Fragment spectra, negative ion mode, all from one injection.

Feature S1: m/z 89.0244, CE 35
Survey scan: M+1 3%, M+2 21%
59.0136  9 C2H3O2- (loss of CH2O) | 59.9241  2 | 61.9620  2 |
71.0136  3 C3H3O2- (loss of H2O) | 89.0242  100 precursor
Result: Ion C3H5O3-, likely [M-H]- of C3H6O3; structure open. Retention 12.3 min.
Candidates for C3H6O3 [M-H]-, with the chance of each: 3-hydroxypropionic acid, O=C(O)CCO (30%); Dihydroxyacetone, O=C(CO)CO (9%); 3-(hydroxymethyl)oxiran-2-ol, OCC1OC1O (5%); something else (56%)

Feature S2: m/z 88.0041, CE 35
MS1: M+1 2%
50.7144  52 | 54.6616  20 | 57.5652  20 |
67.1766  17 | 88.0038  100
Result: The ion is C2H2NO3-. A better scan would help confirm this. Retention 12.2 min.

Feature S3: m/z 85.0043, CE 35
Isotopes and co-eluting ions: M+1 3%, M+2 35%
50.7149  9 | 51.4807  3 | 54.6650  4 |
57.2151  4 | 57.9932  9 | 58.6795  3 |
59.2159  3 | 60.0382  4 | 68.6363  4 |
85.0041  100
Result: The ion is C2HN2O2-. A better scan would help confirm this. Retention 12.3 min.

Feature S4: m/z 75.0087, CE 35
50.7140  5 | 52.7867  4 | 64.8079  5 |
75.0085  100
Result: The ion is C2H3O3-. A better scan would help confirm this. Retention 12.1 min.

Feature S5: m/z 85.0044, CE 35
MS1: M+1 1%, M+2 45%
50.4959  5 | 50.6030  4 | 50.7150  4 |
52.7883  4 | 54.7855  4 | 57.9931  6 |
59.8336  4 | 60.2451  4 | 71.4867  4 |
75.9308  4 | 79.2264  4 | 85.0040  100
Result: The ion is C2HN2O2-. A better scan would help confirm this. Retention 12.1 min.

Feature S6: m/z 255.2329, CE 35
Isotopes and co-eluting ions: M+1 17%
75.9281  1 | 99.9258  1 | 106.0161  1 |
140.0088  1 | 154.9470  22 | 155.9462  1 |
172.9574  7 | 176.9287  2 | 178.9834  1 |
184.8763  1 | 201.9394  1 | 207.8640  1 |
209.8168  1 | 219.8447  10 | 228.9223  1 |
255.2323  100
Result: The ion is C16H31O2-. Retention 12.4 min.

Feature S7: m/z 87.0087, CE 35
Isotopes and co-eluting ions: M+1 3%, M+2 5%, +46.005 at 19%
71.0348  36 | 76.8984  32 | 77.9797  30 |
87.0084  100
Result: The ion is C3H3O3-. Retention 12.3 min.

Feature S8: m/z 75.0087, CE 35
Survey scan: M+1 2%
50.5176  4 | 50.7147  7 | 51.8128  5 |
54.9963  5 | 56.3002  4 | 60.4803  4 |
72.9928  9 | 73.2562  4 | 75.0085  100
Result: The ion is C2H3O3-. A better scan would help confirm this. Retention 12.3 min.

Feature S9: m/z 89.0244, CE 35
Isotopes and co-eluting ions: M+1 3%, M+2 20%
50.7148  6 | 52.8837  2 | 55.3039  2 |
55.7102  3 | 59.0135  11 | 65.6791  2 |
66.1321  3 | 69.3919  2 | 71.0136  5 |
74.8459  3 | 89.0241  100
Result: [M-H]- of C3H6O3; a weak lead is Glyceraldehyde, O=CC(O)CO or something close to it. Retention 12.2 min.

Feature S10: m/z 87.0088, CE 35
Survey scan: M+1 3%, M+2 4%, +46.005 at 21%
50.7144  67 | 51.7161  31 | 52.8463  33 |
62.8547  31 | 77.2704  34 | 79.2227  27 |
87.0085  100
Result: The ion is C3H3O3-. A better scan would help confirm this. Much of the strong signal is not assigned to this ion. Retention 12.1 min.

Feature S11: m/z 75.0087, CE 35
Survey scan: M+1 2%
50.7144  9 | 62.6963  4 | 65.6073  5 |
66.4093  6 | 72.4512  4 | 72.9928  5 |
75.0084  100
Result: The ion is C2H3O3-. A better scan would help confirm this. Retention 12.3 min.

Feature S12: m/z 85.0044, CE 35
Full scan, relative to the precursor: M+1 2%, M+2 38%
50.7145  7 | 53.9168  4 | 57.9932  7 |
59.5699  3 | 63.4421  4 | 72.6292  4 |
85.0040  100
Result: Ion C2HN2O2-, likely [M-H]- of C2H2N2O2; structure open. Retention 12.2 min.

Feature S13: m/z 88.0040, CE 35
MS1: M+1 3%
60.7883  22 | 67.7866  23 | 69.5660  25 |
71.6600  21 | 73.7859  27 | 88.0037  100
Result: The ion is C2H2NO3-. A better scan would help confirm this. Retention 12.3 min.

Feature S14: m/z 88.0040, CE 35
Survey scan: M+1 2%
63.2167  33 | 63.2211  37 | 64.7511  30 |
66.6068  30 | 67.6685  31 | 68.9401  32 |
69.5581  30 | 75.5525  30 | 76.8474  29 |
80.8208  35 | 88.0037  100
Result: The ion is C2H2NO3-. A better scan would help confirm this. Much of the strong signal is not assigned to this ion. Retention 12.3 min.

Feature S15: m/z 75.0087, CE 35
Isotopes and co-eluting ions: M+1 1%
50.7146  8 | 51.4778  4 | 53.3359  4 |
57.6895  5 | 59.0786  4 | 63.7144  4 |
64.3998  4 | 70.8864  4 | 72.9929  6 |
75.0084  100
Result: Ion C2H3O3-, likely [M-H]- of C2H4O3; structure open. Retention 12.2 min.

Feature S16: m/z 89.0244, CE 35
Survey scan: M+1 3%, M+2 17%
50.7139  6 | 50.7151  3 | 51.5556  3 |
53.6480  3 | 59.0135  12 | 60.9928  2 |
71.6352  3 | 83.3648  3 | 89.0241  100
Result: Ion C3H5O3-, likely [M-H]- of C3H6O3; structure open. Retention 12.4 min.

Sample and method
Source: Homo sapiens
Mass spectrometer: Thermo Orbitrap Fusion Lumos Tribrid
Study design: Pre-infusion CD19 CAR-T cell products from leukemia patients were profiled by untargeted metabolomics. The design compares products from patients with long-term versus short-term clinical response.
This injection: method: HILIC negative mode; material: pre-infusion CD19 CAR-T cells; clinical group: leukemia; sample source: CAR-T cells; outcome: Short term responders
Study: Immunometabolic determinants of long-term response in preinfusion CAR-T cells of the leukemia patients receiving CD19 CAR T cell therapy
